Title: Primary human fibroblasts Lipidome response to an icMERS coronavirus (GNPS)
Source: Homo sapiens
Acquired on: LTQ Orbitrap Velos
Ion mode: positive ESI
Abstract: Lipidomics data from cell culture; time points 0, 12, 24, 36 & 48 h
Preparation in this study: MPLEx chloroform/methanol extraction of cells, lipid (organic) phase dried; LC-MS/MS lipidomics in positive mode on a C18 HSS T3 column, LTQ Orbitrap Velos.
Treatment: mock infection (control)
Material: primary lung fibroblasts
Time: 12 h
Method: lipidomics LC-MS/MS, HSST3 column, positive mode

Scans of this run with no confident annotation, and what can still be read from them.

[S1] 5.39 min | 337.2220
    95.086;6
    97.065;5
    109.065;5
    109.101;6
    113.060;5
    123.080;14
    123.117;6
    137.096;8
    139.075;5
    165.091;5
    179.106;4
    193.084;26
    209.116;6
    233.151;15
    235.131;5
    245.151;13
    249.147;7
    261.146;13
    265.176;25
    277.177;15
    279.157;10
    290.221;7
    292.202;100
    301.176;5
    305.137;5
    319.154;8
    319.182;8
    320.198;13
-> Neutral losses: CH3NO to 292.202. Ranked ion formulas (unconfirmed): C17H29N4O3+ (81% of fragment height). The first would be C17H28N4O3 as [M+H]+. Under C17H29N4O3+: assigned ions: 320.198 C17H26N3O3+, 292.202 C16H26N3O2+, 179.106 C11H15O2+, 165.091 C10H13O2+, 139.075 C8H11O2+, 137.096 C9H13O+, 123.117 C9H15+, 123.080 C8H11O+, 113.060 C6H9O2+, 109.101 C8H13+, 109.065 C7H9O+, 97.065 C6H9O+, 95.086 C7H11+. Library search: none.

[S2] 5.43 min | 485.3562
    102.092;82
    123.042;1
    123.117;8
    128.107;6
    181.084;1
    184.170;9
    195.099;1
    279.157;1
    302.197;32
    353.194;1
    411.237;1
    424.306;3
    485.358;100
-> Likely CC1(C)CC(OC(=O)CCC(=O)OC2CC(C)(C)N(CCO)C(C)(C)C2)CC(C)(C)N1CCO (C26H48N2O6, [M+H]+). Likely class: Piperidines.
Structure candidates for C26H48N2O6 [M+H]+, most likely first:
  CC1(C)CC(OC(=O)CCC(=O)OC2CC(C)(C)N(CCO)C(C)(C)C2)CC(C)(C)N1CCO, p=71%
  CCON1C(C)(C)CC(OC(=O)CCC(=O)OC2CC(C)(C)N(OCC)C(C)(C)C2)CC1(C)C, p=4%
  none of these, p=25%
Fragment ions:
  m/z 102.092 C5H12NO+
  m/z 123.117 C9H15+
  m/z 128.107 C7H14NO+
  m/z 184.170 C11H22NO+ from *C1CC(C)(C)N(CCO)C(C)(C)C1
  m/z 302.197 C15H28NO5+ from *OC(=O)CCC(=O)OC1CC(C)(C)N(CCO)C(C)(C)C1
  m/z 424.306 C24H42NO5+
  m/z 485.358 C26H49N2O6+ (precursor)

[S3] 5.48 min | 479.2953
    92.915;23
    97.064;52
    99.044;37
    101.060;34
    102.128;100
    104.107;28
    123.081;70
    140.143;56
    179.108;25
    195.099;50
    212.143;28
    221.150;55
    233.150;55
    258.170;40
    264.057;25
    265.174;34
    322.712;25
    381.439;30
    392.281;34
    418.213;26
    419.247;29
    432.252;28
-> Fragments with one fitting formula: 140.143 C9H18N+, 104.107 C5H14NO+, 102.128 C6H16N+. No formula scored well. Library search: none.

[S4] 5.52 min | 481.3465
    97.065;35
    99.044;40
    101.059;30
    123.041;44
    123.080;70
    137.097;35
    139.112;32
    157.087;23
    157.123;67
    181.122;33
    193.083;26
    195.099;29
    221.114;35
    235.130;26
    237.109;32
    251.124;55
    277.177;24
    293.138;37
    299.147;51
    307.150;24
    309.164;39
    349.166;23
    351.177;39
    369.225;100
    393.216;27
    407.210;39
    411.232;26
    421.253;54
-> Fragments with one fitting formula: 157.123 C9H17O2+, 137.097 C9H13O+. No formula scored well. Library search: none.

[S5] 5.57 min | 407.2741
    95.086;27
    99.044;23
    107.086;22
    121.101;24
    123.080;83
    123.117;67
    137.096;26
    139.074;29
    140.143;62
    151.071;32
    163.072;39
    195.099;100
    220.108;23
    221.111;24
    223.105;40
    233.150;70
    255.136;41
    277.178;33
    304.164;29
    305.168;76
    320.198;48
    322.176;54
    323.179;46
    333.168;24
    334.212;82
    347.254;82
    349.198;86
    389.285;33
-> Neutral losses: C2H4O2 to 347.254. Fragments with one fitting formula: 140.143 C9H18N+, 123.117 C9H15+, 121.101 C9H13+, 107.086 C8H11+, 95.086 C7H11+. No formula scored well. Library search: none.

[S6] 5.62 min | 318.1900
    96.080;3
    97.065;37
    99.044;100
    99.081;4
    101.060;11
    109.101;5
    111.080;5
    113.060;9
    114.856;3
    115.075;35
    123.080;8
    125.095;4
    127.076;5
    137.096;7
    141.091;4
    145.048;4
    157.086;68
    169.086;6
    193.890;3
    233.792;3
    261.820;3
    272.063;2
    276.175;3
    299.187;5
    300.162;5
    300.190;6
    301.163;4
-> Ranked ion formulas (unconfirmed): C15H28NO6+ (87% of fragment height). Under C15H28NO6+: peaks explained: 301.163 C15H25O6+, 169.086 C9H13O3+, 157.086 C8H13O3+, 141.091 C8H13O2+, 137.096 C9H13O+, 127.076 C7H11O2+, 123.080 C8H11O+, 115.075 C6H11O2+, 113.060 C6H9O2+, 111.080 C7H11O+, 109.101 C8H13+, 101.060 C5H9O2+, 99.081 C6H11O+, 99.044 C5H7O2+, 97.065 C6H9O+. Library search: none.

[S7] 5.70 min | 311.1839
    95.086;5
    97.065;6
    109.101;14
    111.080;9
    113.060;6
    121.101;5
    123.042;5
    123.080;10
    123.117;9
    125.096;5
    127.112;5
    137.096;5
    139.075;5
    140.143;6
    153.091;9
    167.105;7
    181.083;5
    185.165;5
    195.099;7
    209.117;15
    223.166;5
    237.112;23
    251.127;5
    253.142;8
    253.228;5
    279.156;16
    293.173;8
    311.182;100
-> Neutral losses: H2O to 293.173, CH4O to 279.156. Fragments with one fitting formula: 140.143 C9H18N+, 123.117 C9H15+, 121.101 C9H13+, 109.101 C8H13+, 95.086 C7H11+. No formula scored well. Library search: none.

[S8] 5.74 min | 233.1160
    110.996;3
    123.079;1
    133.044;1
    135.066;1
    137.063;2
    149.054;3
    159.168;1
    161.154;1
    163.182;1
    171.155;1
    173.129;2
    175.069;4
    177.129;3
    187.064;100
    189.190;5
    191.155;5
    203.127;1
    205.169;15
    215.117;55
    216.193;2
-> The ion is C14H17O3+. A better scan would help confirm this. Much of the strong signal is not assigned to this ion.

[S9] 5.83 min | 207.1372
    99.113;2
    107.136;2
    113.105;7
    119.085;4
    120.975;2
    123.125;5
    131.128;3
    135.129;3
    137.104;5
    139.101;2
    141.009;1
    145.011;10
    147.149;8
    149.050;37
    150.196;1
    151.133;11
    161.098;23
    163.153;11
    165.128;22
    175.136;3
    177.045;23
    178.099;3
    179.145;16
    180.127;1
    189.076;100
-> The ion is C13H19O2+. A better scan would help confirm this. Much of the strong signal is not assigned to this ion.

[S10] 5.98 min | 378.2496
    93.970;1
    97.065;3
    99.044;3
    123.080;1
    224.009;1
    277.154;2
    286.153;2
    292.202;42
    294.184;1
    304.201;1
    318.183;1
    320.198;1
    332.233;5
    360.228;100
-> Tentative composition C18H36NO7+. This spectrum alone may not be enough to confirm it.

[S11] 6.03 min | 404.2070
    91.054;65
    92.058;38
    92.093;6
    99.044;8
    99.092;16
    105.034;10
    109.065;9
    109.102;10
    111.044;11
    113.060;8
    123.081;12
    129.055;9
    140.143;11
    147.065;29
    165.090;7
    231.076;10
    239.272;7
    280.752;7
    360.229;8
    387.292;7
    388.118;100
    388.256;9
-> The ion is C22H30NO6+. A better scan would help confirm this.

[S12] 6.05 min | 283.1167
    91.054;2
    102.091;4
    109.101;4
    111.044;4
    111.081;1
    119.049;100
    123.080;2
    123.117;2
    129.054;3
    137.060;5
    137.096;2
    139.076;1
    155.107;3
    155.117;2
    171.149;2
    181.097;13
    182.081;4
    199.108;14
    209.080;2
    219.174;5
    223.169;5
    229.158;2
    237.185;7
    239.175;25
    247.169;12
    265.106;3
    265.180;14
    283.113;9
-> Likely formula C14H18O6 ([M+H]+, ion C14H19O6+).
Fragment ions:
  m/z 119.049 C8H7O+
  m/z 137.060 C8H9O2+

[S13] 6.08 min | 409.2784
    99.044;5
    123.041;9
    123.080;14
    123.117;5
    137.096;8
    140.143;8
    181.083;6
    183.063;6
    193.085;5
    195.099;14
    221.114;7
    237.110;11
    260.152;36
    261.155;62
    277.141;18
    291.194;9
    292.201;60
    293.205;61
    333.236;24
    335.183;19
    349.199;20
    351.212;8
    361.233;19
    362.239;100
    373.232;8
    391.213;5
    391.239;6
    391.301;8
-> Fragments with one fitting formula: 140.143 C9H18N+, 123.117 C9H15+. No formula scored well. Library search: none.

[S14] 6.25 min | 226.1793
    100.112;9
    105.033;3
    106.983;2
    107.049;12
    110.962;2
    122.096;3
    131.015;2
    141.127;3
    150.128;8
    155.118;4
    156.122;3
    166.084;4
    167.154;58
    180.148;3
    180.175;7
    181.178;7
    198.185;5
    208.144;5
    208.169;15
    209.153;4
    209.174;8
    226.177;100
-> Likely formula C13H23NO2 ([M+H]+, ion C13H24NO2+).

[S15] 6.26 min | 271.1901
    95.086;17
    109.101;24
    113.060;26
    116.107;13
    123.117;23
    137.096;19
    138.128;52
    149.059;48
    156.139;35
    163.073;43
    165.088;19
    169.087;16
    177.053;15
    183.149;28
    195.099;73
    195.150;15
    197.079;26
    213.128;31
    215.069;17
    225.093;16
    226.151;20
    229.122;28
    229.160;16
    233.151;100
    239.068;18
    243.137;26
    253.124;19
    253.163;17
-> Tentative composition C15H27O4+. This spectrum alone may not be enough to confirm it.

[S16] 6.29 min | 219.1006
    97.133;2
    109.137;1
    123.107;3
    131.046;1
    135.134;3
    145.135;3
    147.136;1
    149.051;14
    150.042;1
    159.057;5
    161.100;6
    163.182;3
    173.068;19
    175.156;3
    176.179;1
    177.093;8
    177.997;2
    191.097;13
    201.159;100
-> The ion is C13H15O3+. A better scan would help confirm this. Much of the strong signal is not assigned to this ion.

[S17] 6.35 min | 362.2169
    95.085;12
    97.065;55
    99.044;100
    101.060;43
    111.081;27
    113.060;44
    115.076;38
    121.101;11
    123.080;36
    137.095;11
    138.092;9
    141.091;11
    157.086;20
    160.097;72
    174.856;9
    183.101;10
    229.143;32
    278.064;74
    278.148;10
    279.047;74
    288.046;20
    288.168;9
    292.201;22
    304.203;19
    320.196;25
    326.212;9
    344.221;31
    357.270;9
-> The ion is C17H32NO7+. A better scan would help confirm this.
Fragment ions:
  m/z 95.085 C7H11+
  m/z 97.065 C6H9O+
  m/z 99.044 C5H7O2+
  m/z 101.060 C5H9O2+
  m/z 111.081 C7H11O+
  m/z 113.060 C6H9O2+
  m/z 115.076 C6H11O2+
  m/z 121.101 C9H13+
  m/z 123.080 C8H11O+
  m/z 141.091 C8H13O2+
  m/z 157.086 C8H13O3+
  m/z 160.097 C7H14NO3+
  m/z 183.101 C10H15O3+
  m/z 229.143 C12H21O4+

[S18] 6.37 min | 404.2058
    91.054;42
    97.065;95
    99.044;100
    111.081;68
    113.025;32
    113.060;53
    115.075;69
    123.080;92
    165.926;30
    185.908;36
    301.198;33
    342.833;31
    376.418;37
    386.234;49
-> Tentative composition C22H30NO6+. A better scan would help confirm this.
Fragment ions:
  m/z 91.054 C7H7+
  m/z 97.065 C6H9O+
  m/z 99.044 C5H7O2+
  m/z 111.081 C7H11O+
  m/z 113.060 C6H9O2+
  m/z 115.075 C6H11O2+
  m/z 123.080 C8H11O+

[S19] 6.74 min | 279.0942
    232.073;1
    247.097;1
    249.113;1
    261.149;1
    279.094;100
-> Tentative composition C18H16OP+. A better scan would help confirm this.
